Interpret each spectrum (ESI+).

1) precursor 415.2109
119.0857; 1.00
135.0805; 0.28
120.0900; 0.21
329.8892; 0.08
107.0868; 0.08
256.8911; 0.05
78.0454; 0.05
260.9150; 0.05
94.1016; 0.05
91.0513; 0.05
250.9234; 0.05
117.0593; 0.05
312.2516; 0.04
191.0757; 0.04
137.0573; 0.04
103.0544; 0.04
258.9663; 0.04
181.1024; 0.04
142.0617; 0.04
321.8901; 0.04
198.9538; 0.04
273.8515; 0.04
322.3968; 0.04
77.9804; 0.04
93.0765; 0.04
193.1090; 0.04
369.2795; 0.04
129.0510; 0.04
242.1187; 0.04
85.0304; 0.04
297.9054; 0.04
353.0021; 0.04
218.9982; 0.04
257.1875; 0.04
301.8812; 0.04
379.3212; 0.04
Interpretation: Likely formula C24H30O6 ([M+H]+, ion C24H31O6+). Confidence 0.82. Observed at 5.9 min.
Peak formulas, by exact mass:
- 103.0544 C8H7+
- 119.0857 C9H11+
- 135.0805 C9H11O+

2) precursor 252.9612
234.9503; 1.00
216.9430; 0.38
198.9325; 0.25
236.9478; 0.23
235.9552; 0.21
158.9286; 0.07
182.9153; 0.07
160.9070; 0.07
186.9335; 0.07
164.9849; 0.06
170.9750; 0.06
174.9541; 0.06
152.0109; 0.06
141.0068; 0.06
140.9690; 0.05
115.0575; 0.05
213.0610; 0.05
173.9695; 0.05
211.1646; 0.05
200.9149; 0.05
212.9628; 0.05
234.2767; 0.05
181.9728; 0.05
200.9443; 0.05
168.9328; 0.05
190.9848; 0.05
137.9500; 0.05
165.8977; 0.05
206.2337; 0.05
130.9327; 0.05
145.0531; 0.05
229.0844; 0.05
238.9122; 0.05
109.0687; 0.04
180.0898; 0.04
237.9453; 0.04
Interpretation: Likely inorganic or metal-containing ion. Confidence 0.65. Observed at 0.6 min.

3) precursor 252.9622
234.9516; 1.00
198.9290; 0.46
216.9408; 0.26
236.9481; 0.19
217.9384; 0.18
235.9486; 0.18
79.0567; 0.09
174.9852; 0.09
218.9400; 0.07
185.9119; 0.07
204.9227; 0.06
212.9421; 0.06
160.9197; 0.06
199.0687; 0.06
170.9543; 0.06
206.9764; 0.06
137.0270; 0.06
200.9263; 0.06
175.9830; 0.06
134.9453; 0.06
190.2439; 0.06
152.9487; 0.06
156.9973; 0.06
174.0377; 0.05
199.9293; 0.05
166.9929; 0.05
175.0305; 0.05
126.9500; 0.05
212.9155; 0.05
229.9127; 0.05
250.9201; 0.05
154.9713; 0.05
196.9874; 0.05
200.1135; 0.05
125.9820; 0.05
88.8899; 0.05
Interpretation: Likely inorganic or metal-containing ion. Confidence 0.65. Observed at 1.9 min.

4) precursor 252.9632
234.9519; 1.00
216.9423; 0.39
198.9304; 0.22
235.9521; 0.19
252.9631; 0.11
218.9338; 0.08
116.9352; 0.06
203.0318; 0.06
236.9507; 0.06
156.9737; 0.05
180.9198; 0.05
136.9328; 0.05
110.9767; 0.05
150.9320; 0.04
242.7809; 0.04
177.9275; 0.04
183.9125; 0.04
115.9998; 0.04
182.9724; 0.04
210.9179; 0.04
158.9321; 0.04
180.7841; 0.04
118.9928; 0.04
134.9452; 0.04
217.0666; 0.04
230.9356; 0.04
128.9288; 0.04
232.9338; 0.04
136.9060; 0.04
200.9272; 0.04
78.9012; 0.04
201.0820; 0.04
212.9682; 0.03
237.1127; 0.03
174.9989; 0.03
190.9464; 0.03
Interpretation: Likely inorganic or metal-containing ion. Confidence 0.65. Observed at 1.4 min.

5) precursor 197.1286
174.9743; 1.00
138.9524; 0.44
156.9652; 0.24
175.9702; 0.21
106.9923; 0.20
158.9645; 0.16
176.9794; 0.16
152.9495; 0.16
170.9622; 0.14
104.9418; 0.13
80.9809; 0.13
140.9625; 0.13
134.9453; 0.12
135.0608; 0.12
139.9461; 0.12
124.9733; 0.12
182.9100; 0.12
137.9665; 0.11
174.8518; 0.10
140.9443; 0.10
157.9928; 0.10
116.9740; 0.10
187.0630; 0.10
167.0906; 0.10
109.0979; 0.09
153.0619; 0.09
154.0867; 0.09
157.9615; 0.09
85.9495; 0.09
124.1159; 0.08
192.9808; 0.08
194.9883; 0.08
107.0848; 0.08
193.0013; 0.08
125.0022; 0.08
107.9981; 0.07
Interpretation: Ion formula probably C10H17N2O2+. Much of the strong signal is not assigned to this ion. Observed at 2.6 min.

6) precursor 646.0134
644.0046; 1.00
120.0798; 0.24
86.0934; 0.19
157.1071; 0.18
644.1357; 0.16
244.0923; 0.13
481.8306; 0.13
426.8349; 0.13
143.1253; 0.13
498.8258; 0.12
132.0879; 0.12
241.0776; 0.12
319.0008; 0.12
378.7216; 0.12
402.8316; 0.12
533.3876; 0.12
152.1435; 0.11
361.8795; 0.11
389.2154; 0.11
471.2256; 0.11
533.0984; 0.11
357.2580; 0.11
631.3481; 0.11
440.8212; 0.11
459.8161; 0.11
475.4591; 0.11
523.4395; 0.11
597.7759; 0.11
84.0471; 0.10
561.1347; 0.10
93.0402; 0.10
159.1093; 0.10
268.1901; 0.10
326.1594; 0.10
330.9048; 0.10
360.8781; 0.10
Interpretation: By mass alone: 152.1435 C10H18N+, 120.0798 C8H10N+. Observed at 4.9 min.

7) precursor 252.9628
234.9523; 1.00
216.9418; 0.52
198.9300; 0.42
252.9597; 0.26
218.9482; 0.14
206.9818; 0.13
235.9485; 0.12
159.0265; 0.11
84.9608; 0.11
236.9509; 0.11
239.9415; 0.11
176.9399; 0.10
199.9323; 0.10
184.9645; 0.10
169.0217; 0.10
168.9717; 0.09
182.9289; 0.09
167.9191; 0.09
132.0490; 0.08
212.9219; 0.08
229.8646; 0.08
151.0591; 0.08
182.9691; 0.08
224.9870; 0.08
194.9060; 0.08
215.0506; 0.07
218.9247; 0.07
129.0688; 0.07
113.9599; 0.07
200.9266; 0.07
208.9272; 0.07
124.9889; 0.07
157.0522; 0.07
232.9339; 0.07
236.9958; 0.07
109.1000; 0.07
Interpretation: Likely inorganic or metal-containing ion. Confidence 0.65. Observed at 2.5 min.

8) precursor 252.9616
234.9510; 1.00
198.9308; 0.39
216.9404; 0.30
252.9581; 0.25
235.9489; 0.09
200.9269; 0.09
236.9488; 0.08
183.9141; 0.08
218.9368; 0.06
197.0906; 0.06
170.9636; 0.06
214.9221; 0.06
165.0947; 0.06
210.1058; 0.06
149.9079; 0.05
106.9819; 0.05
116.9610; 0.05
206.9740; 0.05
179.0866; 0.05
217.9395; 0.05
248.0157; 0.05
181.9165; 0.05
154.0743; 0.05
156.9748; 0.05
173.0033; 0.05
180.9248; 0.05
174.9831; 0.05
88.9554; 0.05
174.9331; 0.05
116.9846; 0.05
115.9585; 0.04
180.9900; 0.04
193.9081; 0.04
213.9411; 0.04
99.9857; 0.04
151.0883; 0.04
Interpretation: Likely inorganic or metal-containing ion. Confidence 0.65. Observed at 0.9 min.

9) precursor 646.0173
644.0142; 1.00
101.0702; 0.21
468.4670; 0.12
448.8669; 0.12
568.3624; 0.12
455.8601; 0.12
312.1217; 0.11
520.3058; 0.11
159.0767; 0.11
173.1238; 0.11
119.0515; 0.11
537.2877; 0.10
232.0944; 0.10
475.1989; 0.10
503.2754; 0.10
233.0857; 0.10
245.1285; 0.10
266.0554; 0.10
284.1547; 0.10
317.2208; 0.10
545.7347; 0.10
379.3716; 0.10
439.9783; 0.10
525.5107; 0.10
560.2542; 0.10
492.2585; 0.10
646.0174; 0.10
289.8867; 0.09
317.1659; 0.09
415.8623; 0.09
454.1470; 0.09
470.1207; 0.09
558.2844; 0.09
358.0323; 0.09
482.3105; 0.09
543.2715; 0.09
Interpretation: By mass alone: 101.0702 C4H9N2O+. Observed at 4.4 min.

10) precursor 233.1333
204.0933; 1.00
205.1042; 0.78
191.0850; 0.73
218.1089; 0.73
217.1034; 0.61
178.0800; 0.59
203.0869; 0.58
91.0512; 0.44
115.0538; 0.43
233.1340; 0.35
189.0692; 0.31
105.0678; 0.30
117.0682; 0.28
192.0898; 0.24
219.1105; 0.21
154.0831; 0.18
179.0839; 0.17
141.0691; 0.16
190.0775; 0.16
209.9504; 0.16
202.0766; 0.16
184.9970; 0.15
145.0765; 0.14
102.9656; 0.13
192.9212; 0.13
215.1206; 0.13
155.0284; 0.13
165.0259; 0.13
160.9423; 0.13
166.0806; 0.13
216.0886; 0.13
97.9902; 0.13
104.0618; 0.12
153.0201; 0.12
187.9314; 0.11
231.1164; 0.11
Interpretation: Ion formula probably C18H17+. This spectrum alone may not be enough to confirm it. Much of the strong signal is not assigned to this ion. Observed at 4.7 min.

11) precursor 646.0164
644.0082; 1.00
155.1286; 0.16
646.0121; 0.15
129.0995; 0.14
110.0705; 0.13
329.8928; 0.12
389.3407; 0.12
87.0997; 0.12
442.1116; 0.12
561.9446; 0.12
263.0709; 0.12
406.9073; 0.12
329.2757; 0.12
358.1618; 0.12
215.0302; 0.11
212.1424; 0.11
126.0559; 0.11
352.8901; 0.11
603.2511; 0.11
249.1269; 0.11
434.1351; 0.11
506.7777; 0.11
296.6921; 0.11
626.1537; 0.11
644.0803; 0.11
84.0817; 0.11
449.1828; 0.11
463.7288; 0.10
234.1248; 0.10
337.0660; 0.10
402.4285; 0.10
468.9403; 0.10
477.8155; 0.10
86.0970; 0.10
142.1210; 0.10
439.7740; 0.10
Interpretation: By mass alone: 155.1286 C7H15N4+, 110.0705 C5H8N3+, 86.0970 C5H12N+. Observed at 4.4 min.

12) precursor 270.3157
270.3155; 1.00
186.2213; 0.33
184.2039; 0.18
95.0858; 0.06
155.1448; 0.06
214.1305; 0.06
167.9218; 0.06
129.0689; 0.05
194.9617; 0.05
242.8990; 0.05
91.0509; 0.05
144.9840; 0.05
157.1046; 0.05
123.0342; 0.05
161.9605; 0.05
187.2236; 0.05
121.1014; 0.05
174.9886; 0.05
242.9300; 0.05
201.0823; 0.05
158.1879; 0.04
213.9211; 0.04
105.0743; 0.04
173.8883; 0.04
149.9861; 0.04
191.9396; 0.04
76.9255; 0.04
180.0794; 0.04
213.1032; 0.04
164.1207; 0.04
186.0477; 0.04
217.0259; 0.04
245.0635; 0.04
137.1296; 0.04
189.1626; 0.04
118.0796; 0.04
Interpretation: The ion is C18H40N+. Observed at 6.1 min.

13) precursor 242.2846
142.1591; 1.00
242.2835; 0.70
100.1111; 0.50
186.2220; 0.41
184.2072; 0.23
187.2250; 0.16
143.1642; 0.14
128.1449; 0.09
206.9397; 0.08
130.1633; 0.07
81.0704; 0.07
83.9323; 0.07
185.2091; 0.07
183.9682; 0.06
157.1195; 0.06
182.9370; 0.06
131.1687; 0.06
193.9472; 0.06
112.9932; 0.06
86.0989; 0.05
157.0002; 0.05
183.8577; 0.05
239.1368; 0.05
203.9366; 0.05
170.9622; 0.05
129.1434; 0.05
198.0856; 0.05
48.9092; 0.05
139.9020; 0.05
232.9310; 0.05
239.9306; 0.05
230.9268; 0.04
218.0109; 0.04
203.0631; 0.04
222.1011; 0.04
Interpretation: The ion is C16H36N+. Class: Organonitrogen compounds. A better scan would help confirm this. Confidence 0.98. Observed at 4.8 min.
Peak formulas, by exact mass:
- 100.1111 C6H14N+
- 142.1591 C9H20N+
- 186.2220 C12H28N+
- 242.2835 C16H36N+ precursor

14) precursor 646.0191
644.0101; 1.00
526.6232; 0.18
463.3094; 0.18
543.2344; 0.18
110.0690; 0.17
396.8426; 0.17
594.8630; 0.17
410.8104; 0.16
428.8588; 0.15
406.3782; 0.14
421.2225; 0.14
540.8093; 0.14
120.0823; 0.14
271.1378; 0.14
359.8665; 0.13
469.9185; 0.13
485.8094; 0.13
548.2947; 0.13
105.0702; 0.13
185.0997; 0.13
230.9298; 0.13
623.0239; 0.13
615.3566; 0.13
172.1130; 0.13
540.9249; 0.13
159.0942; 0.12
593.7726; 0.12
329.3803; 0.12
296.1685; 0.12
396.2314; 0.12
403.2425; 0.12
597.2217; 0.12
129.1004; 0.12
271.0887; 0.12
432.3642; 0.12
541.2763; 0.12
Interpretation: By mass alone: 105.0702 C8H9+. Observed at 5.1 min.

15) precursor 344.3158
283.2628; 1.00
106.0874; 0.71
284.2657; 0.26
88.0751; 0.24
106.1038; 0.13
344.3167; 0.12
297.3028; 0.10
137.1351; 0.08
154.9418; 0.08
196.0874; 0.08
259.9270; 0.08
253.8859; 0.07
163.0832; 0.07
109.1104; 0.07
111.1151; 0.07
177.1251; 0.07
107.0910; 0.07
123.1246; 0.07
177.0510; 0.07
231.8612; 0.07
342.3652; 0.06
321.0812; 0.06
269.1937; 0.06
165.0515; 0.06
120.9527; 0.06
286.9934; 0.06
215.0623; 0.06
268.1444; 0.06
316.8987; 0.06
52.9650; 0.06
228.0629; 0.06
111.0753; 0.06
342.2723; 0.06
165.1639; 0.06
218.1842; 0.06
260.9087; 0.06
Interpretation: Likely formula C20H41NO3 ([M+H]+, ion C20H42NO3+). Class: Fatty Acyls. Confidence 0.85. Observed at 6.7 min.
Structure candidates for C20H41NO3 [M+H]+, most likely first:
- N,N-bis(2-hydroxyethyl)hexadecanamide, CCCCCCCCCCCCCCCC(=O)N(CCO)CCO: 44%
- something else: 56%
Peak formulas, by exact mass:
- 88.0751 C4H10NO+
- 165.1639 C12H21+
- 283.2628 C18H35O2+
- 344.3167 C20H42NO3+ precursor

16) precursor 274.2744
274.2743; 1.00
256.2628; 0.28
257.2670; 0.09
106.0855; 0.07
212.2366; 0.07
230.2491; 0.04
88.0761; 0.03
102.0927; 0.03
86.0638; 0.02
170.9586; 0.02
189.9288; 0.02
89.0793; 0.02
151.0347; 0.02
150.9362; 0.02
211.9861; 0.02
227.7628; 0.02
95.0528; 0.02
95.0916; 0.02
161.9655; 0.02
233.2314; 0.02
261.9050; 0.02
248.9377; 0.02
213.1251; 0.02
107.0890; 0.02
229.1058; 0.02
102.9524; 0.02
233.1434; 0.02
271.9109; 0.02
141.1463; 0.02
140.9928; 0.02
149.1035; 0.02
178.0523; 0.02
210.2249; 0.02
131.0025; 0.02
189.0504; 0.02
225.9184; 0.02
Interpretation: The ion is C16H36NO2+. Confidence 0.99. Observed at 5.3 min.
Structure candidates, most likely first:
- Palmitic acid, CCCCCCCCCCCCCCCC(=O)O as [M+NH4]+: 25%
- Lauryldiethanolamine, CCCCCCCCCCCCN(CCO)CCO as [M+H]+: 8%
- something else: 67%
Peak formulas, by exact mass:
- 88.0761 C4H10NO+
- 106.0855 C4H12NO2+
- 212.2366 C14H30N+
- 256.2628 C16H34NO+
- 274.2743 C16H36NO2+ precursor

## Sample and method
Instrument: maXis
Run type: blank
Method: C18 reversed phase, positive mode, maXis Impact
Title: Metabolome vs Metagenome Project
Keywords: Bacteria, ISS
